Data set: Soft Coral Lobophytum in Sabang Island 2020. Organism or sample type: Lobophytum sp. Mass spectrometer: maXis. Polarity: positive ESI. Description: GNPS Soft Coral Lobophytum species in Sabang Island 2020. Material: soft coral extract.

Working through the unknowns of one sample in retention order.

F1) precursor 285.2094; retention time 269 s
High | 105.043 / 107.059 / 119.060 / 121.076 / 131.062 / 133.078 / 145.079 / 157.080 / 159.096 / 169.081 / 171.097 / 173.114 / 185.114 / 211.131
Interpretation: Low-mass fragments fit 119.060 C7H7N2+.

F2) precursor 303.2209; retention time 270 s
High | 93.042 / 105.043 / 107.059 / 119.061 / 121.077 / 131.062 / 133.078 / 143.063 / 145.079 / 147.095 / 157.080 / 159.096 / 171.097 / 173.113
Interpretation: No confident match or formula.

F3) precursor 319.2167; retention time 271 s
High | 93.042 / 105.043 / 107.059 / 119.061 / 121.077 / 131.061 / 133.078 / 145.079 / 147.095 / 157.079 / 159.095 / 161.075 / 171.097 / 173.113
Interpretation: Low-mass fragments fit 119.061 C7H7N2+.

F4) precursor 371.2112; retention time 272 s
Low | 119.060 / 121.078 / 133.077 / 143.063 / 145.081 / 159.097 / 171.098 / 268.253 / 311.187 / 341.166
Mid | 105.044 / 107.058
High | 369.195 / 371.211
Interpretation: Low-mass fragments fit 119.060 C7H7N2+.

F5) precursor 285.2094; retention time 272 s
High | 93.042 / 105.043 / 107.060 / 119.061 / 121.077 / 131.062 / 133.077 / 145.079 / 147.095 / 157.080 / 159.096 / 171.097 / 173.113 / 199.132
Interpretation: Low-mass fragments fit 119.061 C7H7N2+.

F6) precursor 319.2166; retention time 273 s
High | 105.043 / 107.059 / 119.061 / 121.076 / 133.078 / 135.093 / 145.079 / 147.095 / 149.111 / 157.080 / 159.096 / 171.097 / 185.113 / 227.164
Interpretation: Low-mass fragments fit 119.061 C7H7N2+.

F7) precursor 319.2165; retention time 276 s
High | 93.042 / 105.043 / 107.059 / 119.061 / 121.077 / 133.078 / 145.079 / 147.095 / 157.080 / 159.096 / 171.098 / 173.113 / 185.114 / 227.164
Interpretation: Low-mass fragments fit 119.061 C7H7N2+.

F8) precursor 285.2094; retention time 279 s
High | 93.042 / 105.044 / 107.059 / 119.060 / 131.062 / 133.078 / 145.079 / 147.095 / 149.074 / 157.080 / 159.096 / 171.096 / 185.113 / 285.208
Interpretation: Not annotated.

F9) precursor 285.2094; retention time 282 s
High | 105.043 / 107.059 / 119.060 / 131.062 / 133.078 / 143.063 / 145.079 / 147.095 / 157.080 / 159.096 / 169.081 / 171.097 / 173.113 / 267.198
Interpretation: Neutral losses: H2O to 267.198. Low-mass fragments fit 119.060 C7H7N2+.

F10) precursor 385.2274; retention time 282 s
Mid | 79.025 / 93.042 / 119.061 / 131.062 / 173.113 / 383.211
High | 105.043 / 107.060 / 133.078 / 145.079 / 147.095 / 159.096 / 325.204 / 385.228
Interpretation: Not annotated.

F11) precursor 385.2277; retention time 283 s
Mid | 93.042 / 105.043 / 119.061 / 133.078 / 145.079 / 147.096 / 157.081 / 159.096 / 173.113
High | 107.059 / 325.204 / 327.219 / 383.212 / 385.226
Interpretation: Not annotated.

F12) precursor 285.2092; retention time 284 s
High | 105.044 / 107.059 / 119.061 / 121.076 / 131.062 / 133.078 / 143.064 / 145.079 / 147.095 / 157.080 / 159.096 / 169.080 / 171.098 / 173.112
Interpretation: Low-mass fragments fit 119.061 C7H7N2+.

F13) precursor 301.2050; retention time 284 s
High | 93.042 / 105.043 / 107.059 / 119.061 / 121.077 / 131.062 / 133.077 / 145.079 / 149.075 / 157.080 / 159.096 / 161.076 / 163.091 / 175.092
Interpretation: Unknown.

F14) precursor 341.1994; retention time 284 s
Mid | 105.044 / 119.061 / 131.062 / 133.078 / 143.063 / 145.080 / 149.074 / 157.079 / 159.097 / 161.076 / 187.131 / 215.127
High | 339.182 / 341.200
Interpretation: Unassigned.

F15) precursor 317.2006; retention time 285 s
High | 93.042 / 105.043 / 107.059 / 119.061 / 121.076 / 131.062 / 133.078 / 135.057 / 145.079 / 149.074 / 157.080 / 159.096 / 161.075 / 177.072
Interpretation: Low-mass fragments fit 119.061 C7H7N2+.

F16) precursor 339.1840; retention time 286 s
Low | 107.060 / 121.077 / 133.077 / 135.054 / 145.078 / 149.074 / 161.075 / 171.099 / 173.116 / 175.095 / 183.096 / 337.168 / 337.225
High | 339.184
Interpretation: Low-mass fragments fit 107.060 C6H7N2+.

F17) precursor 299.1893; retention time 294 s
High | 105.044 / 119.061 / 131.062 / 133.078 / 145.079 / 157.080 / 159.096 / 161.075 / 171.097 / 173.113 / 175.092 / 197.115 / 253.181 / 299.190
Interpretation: Unassigned.

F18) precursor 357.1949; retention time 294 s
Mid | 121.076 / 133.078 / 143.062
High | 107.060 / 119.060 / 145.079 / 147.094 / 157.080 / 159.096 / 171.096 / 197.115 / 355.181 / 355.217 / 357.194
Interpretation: Low-mass fragments fit 119.060 C7H7N2+.

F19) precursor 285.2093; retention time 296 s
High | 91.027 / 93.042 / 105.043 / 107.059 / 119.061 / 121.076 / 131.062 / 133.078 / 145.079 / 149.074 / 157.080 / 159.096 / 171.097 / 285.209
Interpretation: Low-mass fragments fit 119.061 C7H7N2+.

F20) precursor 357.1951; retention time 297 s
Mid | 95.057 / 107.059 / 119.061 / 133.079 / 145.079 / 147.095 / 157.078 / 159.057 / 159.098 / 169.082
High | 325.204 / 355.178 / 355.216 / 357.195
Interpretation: Low-mass fragments fit 119.061 C7H7N2+.

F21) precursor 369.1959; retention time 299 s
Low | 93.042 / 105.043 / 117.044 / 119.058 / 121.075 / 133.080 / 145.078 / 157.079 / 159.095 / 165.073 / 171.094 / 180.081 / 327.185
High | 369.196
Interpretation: Candidate ion formulas, none certain: C17H29N4O3S+, score 0.08. Neutral losses: C2H2O to 327.185.

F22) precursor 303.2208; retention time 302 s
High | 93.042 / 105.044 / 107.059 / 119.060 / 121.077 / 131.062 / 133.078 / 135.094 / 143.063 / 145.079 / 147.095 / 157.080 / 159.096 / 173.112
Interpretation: No annotation.

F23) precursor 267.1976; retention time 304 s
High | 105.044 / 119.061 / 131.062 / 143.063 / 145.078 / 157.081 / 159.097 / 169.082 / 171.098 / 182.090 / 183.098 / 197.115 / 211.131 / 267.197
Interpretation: No annotation.

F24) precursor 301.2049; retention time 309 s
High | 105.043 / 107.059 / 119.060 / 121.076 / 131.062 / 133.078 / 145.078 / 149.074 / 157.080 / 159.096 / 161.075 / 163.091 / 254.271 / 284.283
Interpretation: Unknown.

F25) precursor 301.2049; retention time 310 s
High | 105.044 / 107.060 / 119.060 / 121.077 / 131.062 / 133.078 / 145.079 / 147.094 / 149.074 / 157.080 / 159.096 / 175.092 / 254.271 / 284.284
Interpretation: No annotation.

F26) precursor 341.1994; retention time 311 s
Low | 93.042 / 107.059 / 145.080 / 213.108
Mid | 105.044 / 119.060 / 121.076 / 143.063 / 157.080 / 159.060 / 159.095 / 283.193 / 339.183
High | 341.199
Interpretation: Low-mass fragments fit 119.060 C7H7N2+.

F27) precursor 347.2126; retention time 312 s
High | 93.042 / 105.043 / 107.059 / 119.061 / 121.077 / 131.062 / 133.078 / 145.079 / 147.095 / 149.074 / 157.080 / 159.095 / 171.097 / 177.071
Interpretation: Low-mass fragments fit 119.061 C7H7N2+.

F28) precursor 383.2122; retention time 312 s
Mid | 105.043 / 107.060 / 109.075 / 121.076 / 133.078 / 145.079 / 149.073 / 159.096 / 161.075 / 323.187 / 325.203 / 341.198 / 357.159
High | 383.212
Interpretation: Low-mass fragments fit 107.060 C6H7N2+.

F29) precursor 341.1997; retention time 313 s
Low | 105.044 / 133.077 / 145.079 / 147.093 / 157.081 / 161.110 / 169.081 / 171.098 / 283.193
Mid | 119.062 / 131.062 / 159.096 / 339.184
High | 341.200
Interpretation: Low-mass fragments fit 105.044 C6H5N2+.
